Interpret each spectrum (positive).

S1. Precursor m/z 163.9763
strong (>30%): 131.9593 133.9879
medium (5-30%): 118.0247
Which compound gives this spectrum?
Likely iron adduct ion: FeC3H8O4+. A better scan would help confirm this. Estimated probability 0.88. Retention time: 17.8 min.

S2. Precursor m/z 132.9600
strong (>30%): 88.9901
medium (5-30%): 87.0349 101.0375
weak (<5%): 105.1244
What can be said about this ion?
Reads as inorganic or metal-containing ion. A better scan would help confirm this. Estimated probability 0.78. Retention time: 17.8 min.

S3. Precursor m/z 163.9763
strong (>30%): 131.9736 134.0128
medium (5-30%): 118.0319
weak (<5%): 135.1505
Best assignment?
Reads as inorganic or metal-containing ion. A better scan would help confirm this. Estimated probability 0.73. Retention time: 17.8 min.

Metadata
Species: Homo sapiens
Mass spectrometer: LTQ Orbitrap Velos (Thermo Scientific)
Preparation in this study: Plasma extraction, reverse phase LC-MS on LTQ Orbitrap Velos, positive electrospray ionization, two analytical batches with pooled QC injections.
Material: maternal plasma
Project: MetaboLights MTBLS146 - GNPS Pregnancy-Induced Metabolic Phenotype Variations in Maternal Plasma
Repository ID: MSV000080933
